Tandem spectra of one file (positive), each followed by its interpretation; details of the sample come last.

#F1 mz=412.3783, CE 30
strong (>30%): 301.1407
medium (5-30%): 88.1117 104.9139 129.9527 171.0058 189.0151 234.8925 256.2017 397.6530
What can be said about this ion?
Tentative composition C25H50NO3+. This scan alone may not settle the call. Some main peaks are unassigned, so the spectrum may be mixed. The spectrum may be mixed. Observed at 5.4 min.

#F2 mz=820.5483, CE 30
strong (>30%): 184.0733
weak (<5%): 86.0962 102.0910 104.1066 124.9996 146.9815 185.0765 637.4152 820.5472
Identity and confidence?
Probably PC 38:7;O, C46H78NO9P, as [M+H]+. Confidence 0.89. Observed at 5.4 min.
Fragment ions: 820.5472 C46H79NO9P+ (precursor); 184.0733 C5H15NO4P+; 86.0962 C5H12N+

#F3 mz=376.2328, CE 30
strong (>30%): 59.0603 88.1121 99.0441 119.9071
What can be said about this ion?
Tentative composition C18H34NO7+. This scan alone may not settle the call. Confidence 0.86. Observed at 5.4 min.
Fragment ions: 99.0441 C5H7O2+; 88.1121 C5H14N+

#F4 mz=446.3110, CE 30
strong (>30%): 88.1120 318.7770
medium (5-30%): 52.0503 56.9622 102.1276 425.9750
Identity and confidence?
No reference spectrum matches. No confident formula. By mass alone: 102.1276 C6H16N+, 88.1120 C5H14N+. The spectrum may be mixed. Observed at 5.4 min.

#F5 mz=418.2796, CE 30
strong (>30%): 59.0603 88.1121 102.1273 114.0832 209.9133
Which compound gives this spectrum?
Tentative composition C21H40NO7+. This scan alone may not settle the call. Confidence 0.89. The spectrum may be mixed. Observed at 5.5 min.
Fragment ions: 102.1273 C6H16N+; 88.1121 C5H14N+

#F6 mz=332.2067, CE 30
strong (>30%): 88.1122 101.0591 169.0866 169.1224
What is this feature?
The ion is C16H30NO6+. This scan alone may not settle the call. Confidence 0.90. Observed at 5.4 min.
Fragment ions: 169.1224 C10H17O2+; 101.0591 C5H9O2+; 88.1122 C5H14N+

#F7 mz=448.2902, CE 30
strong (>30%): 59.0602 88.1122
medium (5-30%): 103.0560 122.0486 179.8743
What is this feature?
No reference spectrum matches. No confident formula. By mass alone: 88.1122 C5H14N+, 59.0602 C2H7N2+. Observed at 5.4 min.

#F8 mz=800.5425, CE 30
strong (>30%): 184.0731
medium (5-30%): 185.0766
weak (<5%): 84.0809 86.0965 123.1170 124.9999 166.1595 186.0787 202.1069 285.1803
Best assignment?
Likely formula C43H78NO10P ([M+H]+, ion C43H79NO10P+). Likely class: Glycerophospholipids. Confidence 0.78. Observed at 5.4 min.
Fragment ions: 184.0731 C5H15NO4P+

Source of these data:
Organism or sample type: Caenorhabditis elegans
Instrument: Thermo Orbitrap ID-X Tribrid
Run details: genotype: wild type; medium: NGM plates with OP50, 51 mM NaCl; time: day 1 adult; material: whole worms (day 1 adults); method: positive mode lipidomics, C18; chromatography: Reversed phase; Thermo Accucore Vanquish C18+ UHPLC (100 x 2.1mm, 1.5um)
Project: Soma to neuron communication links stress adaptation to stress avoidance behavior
